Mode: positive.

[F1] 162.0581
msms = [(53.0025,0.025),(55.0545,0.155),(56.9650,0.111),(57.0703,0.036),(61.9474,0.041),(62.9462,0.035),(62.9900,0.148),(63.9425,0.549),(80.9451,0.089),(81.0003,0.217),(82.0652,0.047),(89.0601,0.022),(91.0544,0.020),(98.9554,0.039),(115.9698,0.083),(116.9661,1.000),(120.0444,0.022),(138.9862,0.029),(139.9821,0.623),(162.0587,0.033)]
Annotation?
Main product ions: 82.0652 C5H8N+, 81.0003 CH5O2S+, 62.9900 CH3OS+, 55.0545 C4H7+. Ion formula C6H12NO2S+; adduct and structure open. Some main peaks are unassigned, so the spectrum may be mixed. Observed at 3.2 min.

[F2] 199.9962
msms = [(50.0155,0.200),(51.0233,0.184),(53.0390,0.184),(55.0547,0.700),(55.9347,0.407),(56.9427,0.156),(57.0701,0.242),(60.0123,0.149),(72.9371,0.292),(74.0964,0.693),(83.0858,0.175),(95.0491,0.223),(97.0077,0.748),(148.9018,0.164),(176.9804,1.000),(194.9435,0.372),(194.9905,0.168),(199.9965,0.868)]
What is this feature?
No annotation. Observed at 0.8 min.

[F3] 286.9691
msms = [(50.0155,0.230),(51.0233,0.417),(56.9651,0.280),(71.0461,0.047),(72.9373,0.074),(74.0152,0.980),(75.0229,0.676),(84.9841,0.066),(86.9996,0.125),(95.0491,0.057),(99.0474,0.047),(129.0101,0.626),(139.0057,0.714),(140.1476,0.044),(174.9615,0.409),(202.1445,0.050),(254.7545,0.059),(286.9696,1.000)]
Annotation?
[M+H]+ of C12H8Cl2O2S; best candidate, uncertain: 4,4'-Dichlorodiphenyl sulfone, O=S(=O)(c1ccc(Cl)cc1)c1ccc(Cl)cc1. Observed at 0.7 min.
Possible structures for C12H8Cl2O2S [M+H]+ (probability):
4,4'-Dichlorodiphenyl sulfone, O=S(=O)(c1ccc(Cl)cc1)c1ccc(Cl)cc1 (57%)
something else (43%)

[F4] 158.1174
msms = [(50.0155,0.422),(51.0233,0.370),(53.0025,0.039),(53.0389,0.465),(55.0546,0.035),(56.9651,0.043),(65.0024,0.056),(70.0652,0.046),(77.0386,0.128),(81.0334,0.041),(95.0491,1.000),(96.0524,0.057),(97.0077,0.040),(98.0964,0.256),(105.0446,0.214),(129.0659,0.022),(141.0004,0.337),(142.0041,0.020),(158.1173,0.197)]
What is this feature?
Losses from the precursor: C2H4O2 to 98.0964. Assigned ions: 95.0491 C6H7O+, 53.0389 C4H5+, 51.0233 C4H3+. Ion C8H16NO2+, likely [M+H]+ of C8H15NO2; structure open. Observed at 1.4 min.

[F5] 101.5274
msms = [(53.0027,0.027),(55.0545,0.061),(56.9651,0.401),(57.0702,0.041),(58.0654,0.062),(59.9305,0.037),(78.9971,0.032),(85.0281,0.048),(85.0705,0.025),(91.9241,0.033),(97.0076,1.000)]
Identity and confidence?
Unknown. Observed at 0.3 min.

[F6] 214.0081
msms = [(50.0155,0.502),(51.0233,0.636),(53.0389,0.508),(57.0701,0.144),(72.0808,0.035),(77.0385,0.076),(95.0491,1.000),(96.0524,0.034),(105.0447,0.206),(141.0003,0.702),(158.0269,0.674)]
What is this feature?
Ranked ion formulas (unconfirmed): C8H9NO2PS+ (score 0.22, explains 86%). Observed at 1.6 min.

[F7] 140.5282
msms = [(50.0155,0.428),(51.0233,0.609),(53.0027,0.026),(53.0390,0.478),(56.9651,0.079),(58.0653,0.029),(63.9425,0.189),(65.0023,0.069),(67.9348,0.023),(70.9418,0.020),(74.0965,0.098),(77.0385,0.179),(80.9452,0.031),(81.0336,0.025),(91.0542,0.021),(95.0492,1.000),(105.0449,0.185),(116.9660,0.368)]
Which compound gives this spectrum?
Unassigned. Observed at 4.4 min.

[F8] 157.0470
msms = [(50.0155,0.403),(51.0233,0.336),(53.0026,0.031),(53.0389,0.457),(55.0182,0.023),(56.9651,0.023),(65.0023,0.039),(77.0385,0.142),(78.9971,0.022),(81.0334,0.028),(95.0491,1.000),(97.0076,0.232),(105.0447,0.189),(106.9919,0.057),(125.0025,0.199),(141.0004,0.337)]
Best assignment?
Fragments with one fitting formula: 105.0447 C6H5N2+. Observed at 2.6 min.

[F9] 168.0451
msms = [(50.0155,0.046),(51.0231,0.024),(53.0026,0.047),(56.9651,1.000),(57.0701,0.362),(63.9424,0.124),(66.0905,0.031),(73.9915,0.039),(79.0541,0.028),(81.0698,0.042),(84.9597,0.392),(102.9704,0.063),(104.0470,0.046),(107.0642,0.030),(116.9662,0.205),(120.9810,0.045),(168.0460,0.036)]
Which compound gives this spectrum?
Likely calcium adduct ion: CaC7H12O2+. Observed at 2.7 min.

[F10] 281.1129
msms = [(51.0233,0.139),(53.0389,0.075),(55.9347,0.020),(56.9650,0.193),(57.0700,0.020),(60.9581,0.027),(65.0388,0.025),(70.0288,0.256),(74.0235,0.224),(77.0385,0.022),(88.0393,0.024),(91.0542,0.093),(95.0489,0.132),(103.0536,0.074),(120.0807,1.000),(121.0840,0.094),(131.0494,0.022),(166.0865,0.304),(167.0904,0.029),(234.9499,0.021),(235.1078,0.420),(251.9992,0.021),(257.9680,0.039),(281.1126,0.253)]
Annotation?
Losses from the precursor: CH2O2 to 235.1078. Peaks explained: 235.1078 C12H15N2O3+, 166.0865 C9H12NO2+, 120.0807 C8H10N+, 74.0235 C2H4NO2+, 70.0288 C3H4NO+, 51.0233 C4H3+. [M+H]+ of C13H16N2O5; best candidate, uncertain: beta-aspartyl-phenylalanine, NC(CC(=O)NC(Cc1ccccc1)C(=O)O)C(=O)O. Observed at 4.6 min.
Possible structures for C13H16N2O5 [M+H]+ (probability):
beta-aspartyl-phenylalanine, NC(CC(=O)NC(Cc1ccccc1)C(=O)O)C(=O)O (59%)
Asp-Phe, NC(CC(=O)O)C(=O)NC(Cc1ccccc1)C(=O)O (5%)
something else (36%)

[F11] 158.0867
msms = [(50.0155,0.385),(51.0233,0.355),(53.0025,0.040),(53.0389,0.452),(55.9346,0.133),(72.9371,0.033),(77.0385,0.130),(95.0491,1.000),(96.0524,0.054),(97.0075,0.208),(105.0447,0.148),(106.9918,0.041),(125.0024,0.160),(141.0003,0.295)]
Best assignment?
Unknown. Observed at 3.7 min.

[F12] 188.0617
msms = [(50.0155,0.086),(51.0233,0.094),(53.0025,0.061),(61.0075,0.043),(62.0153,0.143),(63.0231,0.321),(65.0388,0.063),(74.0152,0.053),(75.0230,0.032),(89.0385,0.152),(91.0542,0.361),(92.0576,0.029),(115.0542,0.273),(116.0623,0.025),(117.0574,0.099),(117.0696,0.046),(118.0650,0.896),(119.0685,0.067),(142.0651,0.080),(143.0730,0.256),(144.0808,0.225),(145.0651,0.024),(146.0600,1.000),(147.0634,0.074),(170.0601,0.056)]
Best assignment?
Unassigned. Observed at 4.5 min.

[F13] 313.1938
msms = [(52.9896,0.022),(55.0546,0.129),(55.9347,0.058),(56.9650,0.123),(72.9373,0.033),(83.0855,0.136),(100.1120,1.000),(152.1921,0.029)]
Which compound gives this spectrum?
Assigned ions: 100.1120 C6H14N+, 83.0855 C6H11+, 55.0546 C4H7+. Ion formula probably C16H29N2O2S+. Likely class: Benzene and substituted derivatives. Observed at 2.8 min.

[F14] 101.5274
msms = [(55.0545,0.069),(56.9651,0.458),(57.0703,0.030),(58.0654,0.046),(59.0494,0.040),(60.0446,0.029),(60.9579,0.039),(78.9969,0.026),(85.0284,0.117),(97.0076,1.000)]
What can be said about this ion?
No confident match or formula. Observed at 3.0 min.

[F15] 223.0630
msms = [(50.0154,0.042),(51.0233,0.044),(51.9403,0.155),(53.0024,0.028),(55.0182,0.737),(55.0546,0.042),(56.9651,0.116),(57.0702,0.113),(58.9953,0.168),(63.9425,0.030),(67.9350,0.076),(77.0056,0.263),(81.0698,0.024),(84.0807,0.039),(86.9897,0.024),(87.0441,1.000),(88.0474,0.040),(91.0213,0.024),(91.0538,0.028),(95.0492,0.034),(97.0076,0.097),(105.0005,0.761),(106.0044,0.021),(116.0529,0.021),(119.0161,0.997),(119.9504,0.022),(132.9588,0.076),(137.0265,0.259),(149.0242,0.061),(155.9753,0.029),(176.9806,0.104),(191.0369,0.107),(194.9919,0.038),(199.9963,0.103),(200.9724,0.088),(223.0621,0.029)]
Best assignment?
Losses from the precursor: CH4O to 191.0369, C6H10O4 to 77.0056. [M+H]+ of C8H14O5S; best candidate, uncertain: methyl 3-(3-methoxy-3-oxopropyl)sulfinylpropanoate, COC(=O)CCS(=O)CCC(=O)OC. Observed at 4.6 min.
Possible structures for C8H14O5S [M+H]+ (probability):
methyl 3-(3-methoxy-3-oxopropyl)sulfinylpropanoate, COC(=O)CCS(=O)CCC(=O)OC (59%)
something else (41%)

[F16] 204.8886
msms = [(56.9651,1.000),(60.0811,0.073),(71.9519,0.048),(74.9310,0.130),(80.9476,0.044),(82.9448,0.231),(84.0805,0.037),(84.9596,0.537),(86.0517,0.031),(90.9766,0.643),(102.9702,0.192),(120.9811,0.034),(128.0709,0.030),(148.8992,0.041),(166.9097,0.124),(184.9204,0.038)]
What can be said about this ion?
Reads as inorganic or metal-containing ion. Observed at 1.1 min.

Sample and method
Sample origin: Homo sapiens
Acquired on: Q Exactive
Clinical group: first episode psychosis
Material: plasma
Project: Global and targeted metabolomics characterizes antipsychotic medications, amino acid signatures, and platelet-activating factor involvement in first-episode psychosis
